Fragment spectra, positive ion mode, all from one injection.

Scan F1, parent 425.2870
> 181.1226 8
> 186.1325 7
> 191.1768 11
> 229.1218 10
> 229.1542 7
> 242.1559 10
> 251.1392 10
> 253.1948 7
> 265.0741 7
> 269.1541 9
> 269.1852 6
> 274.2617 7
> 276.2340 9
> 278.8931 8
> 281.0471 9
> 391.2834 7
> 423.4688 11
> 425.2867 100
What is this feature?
Ion formula probably C22H42NaO6+. Another ion of the same compound would help confirm this. tR 8.2 min.

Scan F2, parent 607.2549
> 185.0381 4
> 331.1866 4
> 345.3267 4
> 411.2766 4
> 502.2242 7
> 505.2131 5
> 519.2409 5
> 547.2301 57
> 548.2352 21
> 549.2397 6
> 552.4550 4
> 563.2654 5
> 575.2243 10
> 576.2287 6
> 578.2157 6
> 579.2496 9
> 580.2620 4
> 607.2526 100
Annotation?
Ion formula probably C35H35N4O6+. tR 8.8 min.

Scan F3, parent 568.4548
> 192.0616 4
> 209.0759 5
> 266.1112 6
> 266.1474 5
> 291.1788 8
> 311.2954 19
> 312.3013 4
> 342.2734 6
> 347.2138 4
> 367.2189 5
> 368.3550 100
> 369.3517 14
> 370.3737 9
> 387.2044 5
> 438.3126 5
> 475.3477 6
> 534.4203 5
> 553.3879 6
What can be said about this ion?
Ion formula probably C33H62NO6+. A better scan would help confirm this. tR 8.2 min.

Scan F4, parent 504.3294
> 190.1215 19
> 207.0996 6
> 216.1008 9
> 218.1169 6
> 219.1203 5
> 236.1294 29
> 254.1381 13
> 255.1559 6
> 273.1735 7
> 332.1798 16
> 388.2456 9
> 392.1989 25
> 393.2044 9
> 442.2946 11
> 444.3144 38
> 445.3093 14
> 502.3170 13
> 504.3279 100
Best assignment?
The ion is C27H47NNaO6+. A better scan would help confirm this. tR 8.4 min.

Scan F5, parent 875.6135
> 184.0729 2
> 185.0808 1
> 230.2712 1
> 231.1352 2
> 241.2010 2
> 324.1744 3
> 375.3086 4
> 376.3081 6
> 429.3407 2
> 431.2887 3
> 447.2818 2
> 449.3016 100 "C28H42NaO3+"
> 450.3046 29
> 451.3142 11
> 467.3138 18
> 468.3234 6
> 469.3226 2
> 560.3892 2
Best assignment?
Ion formula probably C56H84NaO6+. A better scan would help confirm this. Estimated probability 0.81. tR 8.7 min.

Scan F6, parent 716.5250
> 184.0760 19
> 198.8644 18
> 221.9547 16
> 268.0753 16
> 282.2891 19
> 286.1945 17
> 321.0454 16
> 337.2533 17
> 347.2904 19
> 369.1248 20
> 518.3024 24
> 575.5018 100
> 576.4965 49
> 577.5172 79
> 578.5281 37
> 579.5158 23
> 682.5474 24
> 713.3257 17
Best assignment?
Ion formula probably C39H75NO8P+. A better scan would help confirm this. tR 8.8 min.

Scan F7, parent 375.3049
> 179.0862 18 "C14H11+"
> 181.0964 14
> 194.1133 16
> 195.1181 29
> 209.1327 48 "C16H17+"
> 219.1129 16
> 221.1343 24
> 222.1367 14
> 223.1471 26 "C17H19+"
> 234.1421 35
> 235.1459 88
> 237.1611 16
> 249.1645 100 "C19H21+"
> 250.1703 84 "C19H22+•"
> 251.1786 34 "C19H23+"
> 264.1822 12
> 291.2118 15 "C22H27+"
> 375.3033 100 "precursor"
Annotation?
Ion formula probably C28H39+. A better scan would help confirm this. Estimated probability 0.76. tR 8.7 min.

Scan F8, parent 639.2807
> 480.2540 14 "C32H34NO3+"
> 481.2587 15
> 519.2275 10 "C33H31N2O4+"
> 550.2595 17 "C35H36NO5+"
> 563.2308 24 "C33H31N4O5+"
> 564.2247 17 "C34H32N2O6+•"
> 565.2419 100 "C33H33N4O5+"
> 566.2452 24
> 578.2603 11
> 579.2649 18
> 580.2751 16
> 581.2726 23 "C34H37N4O5+"
> 593.2781 35 "C35H37N4O5+"
> 594.2755 17
> 607.2513 24
> 609.2635 11
> 637.4495 10
> 639.2786 60 "precursor"
What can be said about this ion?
Ion formula probably C36H39N4O7+. Class: Tetrapyrroles and derivatives. Estimated probability 0.55. tR 8.5 min.

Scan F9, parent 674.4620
> 267.1246 59 "C17H17NO2+•"
> 269.1235 6 "C10H21O8+"
> 323.1864 100 "C18H27O5+"
> 324.1920 20
> 379.2451 16
> 380.2662 5
> 415.1749 48
> 416.1803 5
> 433.1863 22 "C23H29O8+"
> 433.2418 6
> 434.1757 7
> 471.2463 15
> 472.2443 8
> 487.2132 5
> 527.2993 28
> 528.2896 6
> 529.2182 6
> 589.2465 16
What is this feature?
Ion formula probably C39H64NO8+. A better scan would help confirm this. Estimated probability 0.76. tR 8.2 min.

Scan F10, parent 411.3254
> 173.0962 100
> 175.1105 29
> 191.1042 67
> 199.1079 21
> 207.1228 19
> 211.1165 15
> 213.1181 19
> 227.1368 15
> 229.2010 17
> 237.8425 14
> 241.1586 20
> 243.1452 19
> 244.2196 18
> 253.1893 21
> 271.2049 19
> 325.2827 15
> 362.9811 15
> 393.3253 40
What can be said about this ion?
Ion formula probably C28H43O2+. Some main peaks are unassigned, so the spectrum may be mixed. tR 8.5 min.

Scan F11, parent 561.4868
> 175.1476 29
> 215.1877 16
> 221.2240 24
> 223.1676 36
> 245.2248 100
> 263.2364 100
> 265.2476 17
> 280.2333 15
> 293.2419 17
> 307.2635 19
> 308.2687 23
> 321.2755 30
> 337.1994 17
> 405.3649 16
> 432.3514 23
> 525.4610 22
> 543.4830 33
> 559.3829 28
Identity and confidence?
The ion is C36H65O4+. tR 8.1 min.

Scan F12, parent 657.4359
> 219.1758 15
> 220.1052 4
> 259.1686 4 "C17H23O2+"
> 267.1224 100 "C14H19O5+"
> 268.1315 6
> 269.1231 6 "C10H21O8+"
> 323.1859 88 "C18H27O5+"
> 324.1884 24
> 415.1776 32
> 416.1774 15
> 417.1794 5
> 433.1851 6 "C23H29O8+"
> 471.2390 23 "C27H35O7+"
> 472.2408 11
> 490.2041 10
> 527.2971 32
> 528.3123 8
> 529.3120 7
Annotation?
[M+H]+ of C39H60O8; best candidate, uncertain: CC(C)(C)c1cc(CCC(=O)OCC(CO)(CO)COC(=O)CCc2cc(C(C)(C)C)c(O)c(C(C)(C)C)c2)cc(C(C)(C)C)c1O. Class: Benzene and substituted derivatives. Estimated probability 0.61. tR 8.2 min.
Chance of each structure for C39H60O8 [M+H]+: CC(C)(C)c1cc(CCC(=O)OCC(CO)(CO)COC(=O)CCc2cc(C(C)(C)C)c(O)c(C(C)(C)C)c2)cc(C(C)(C)C)c1O: 0.61; CC(C)(C)c1cc(CCC(=O)OCC(C)(COC(=O)CCc2cc(C(C)(C)C)c(O)c(C(C)(C)C)c2)C(O)O)cc(C(C)(C)C)c1O: 0.07; none of these: 0.32

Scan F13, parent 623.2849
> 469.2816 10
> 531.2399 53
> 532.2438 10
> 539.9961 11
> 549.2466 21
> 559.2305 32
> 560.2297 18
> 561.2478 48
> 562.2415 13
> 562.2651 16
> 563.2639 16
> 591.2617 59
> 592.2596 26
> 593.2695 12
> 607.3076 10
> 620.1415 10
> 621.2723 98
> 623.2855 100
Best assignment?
Ion formula probably C36H39N4O6+. tR 8.4 min.

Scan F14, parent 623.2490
> 227.1259 9 "C10H17N3O3+•"
> 323.1174 8 "C22H15N2O+"
> 338.1293 7 "C22H16N3O+"
> 354.2204 7 "C26H28N+"
> 436.2974 9
> 446.2794 8
> 477.2435 8 "C33H33O3+"
> 502.2126 8 "C32H28N3O3+"
> 503.2545 7
> 517.2242 8 "C32H29N4O3+"
> 536.2314 7 "C33H32N2O5+•"
> 545.2188 14 "C33H29N4O4+"
> 551.2643 7 "C33H35N4O4+"
> 564.2438 11
> 573.2128 23 "C34H29N4O5+"
> 574.2114 8
> 605.2534 13
> 623.2504 100 "precursor"
Identity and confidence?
Ion formula probably C35H35N4O7+. Class: Tetrapyrroles and derivatives. Estimated probability 0.57. tR 8.2 min.

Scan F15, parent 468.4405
> 188.0717 6
> 205.1649 7
> 213.1284 4
> 214.1268 4
> 288.1520 6
> 311.2954 33 "C20H39O2+"
> 312.2926 11
> 313.3190 10
> 326.7888 5
> 328.3293 13
> 354.3477 6
> 365.0167 4
> 368.3508 100 "C23H46NO2+"
> 369.3534 29
> 370.3561 6
> 383.0636 5
> 413.3951 6
> 468.4428 18 "precursor"
What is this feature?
The ion is C29H58NO3+. A better scan would help confirm this. Estimated probability 0.96. tR 8.0 min.

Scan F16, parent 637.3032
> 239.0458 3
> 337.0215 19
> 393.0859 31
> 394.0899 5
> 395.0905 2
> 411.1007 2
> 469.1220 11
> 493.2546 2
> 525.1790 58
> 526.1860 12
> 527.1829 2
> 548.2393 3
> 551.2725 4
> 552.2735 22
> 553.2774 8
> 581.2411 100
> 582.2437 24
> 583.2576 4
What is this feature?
Neutral losses: C4H8 to 581.2411. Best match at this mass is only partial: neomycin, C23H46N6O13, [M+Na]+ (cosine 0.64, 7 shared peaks). tR 8.3 min.

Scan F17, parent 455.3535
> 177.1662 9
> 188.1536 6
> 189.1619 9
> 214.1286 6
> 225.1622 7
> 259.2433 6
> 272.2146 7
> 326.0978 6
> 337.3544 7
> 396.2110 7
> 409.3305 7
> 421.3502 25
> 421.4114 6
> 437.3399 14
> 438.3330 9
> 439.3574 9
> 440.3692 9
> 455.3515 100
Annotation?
Ion formula probably C30H47O3+. A better scan would help confirm this. tR 8.1 min.

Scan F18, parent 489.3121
> 197.0746 3
> 210.0645 3
> 265.0637 33
> 292.1767 4
> 317.1754 3
> 318.1656 3
> 321.1265 60
> 321.1987 4
> 322.1317 16
> 323.1281 3
> 329.1587 3
> 367.8139 4
> 377.1878 100 "C21H30O4P+"
> 378.1913 21
> 379.1919 7
> 408.3000 3
> 454.1284 4
> 458.3183 4
Identity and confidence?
Ion formula probably C29H46O4P+. A better scan would help confirm this. Estimated probability 0.79. tR 8.8 min.

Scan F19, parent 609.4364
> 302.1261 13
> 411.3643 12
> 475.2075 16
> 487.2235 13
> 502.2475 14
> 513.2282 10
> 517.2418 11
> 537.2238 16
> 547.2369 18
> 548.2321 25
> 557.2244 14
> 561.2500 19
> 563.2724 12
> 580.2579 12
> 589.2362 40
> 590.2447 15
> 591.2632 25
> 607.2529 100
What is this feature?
Ion formula probably C35H61O8+. A better scan would help confirm this. Some main peaks are unassigned, so the spectrum may be mixed. tR 8.3 min.

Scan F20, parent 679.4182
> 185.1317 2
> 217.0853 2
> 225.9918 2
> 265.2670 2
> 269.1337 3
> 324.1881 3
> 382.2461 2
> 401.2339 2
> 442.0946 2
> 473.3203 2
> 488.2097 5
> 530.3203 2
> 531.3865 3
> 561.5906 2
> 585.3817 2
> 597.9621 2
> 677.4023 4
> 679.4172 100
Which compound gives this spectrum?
The ion is C39H60NaO8+. Another ion of the same compound would help confirm this. tR 8.2 min.

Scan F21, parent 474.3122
> 189.1576 4
> 191.1823 4
> 203.1748 4
> 230.0982 3
> 250.0600 27
> 251.0613 8
> 287.1684 3
> 306.1259 77 "C16H21NO3P+"
> 307.1312 13
> 308.9683 4
> 334.2026 3
> 349.3394 4
> 362.1885 100 "C20H29NO3P+"
> 363.1920 31
> 364.1950 3
> 367.1792 3
> 418.2466 12
> 472.3981 3
What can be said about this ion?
Likely formula C28H44NO3P ([M+H]+, ion C28H45NO3P+). A better scan would help confirm this. Estimated probability 0.72. tR 8.6 min.
Chance of each structure for C28H44NO3P [M+H]+: CC(C)(C)c1ccc(OP(N)(=O)Oc2ccc(C(C)(C)C)cc2C(C)(C)C)c(C(C)(C)C)c1 (in silico): 0.11; none of these: 0.89

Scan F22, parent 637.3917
> 178.1214 8
> 187.1607 7
> 211.0971 100 "C11H15O4+"
> 212.0995 11
> 217.0460 10
> 231.0885 9
> 246.1515 8
> 255.1688 9
> 267.1173 10 "C21H15+"
> 271.1375 7 "C10H23O8+"
> 272.1191 7
> 292.1503 9
> 325.1804 10 "C21H25O3+"
> 337.0993 7
> 496.9862 9
> 525.2591 8
> 576.4035 19 "C34H56O7+•"
> 637.4000 37 "precursor"
Best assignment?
Ion formula probably C35H57O10+. A better scan would help confirm this. Estimated probability 0.80. tR 8.9 min.

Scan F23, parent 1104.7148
> 280.2618 3
> 310.2867 3
> 326.2690 3
> 328.2813 3
> 396.3884 4
> 503.8160 3
> 523.4677 3
> 537.4950 5
> 539.2410 3
> 551.5076 5
> 593.2764 5
> 664.6224 5 "C42H82NO4+"
> 665.6223 4
> 682.6334 100 "C42H84NO5+"
> 683.6404 55
> 684.6393 18
> 774.0228 3
> 874.5882 3
Best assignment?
[M+H]+ of C54H106NO19P; a weak lead is MIPC-D (C24), CCCCCCCCCCCCCCCCCCCCCC(O)C(O)C(=O)NC(COP(=O)(O)OC1C(O)C(O)C(O)C(O)C1OC1OC(CO)C(O)C(O)C1O)C(O)C(O)CCCCCCCCCCCCCC or something close to it. Estimated probability 0.52. tR 8.4 min.
Chance of each structure for C54H106NO19P [M+H]+: MIPC-D (C24), CCCCCCCCCCCCCCCCCCCCCC(O)C(O)C(=O)NC(COP(=O)(O)OC1C(O)C(O)C(O)C(O)C1OC1OC(CO)C(O)C(O)C1O)C(O)C(O)CCCCCCCCCCCCCC: 0.15; none of these: 0.85

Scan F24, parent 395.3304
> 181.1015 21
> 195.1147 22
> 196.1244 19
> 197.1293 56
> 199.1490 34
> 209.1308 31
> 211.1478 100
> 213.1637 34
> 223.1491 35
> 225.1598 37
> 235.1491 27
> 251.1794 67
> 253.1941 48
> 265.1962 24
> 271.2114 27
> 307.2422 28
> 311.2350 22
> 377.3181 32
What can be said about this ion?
Ion formula probably C28H43O+. A better scan would help confirm this. tR 8.9 min.

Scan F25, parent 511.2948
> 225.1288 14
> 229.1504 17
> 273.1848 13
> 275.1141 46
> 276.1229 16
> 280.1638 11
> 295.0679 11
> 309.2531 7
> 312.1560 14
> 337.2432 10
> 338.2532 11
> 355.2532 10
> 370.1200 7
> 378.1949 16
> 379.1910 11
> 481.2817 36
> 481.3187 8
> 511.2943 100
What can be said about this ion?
The ion is C29H45NaO4P+. Another ion of the same compound would help confirm this. tR 8.8 min.

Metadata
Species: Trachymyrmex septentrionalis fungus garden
Instrument: maXis
Study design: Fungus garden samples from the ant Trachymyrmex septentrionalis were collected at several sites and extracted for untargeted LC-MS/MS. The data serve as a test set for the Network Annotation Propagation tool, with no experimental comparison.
Extract: dichloromethane/methanol
Material: fungus garden
Method: C18 reversed phase, ESI, maXis Q-TOF
Title: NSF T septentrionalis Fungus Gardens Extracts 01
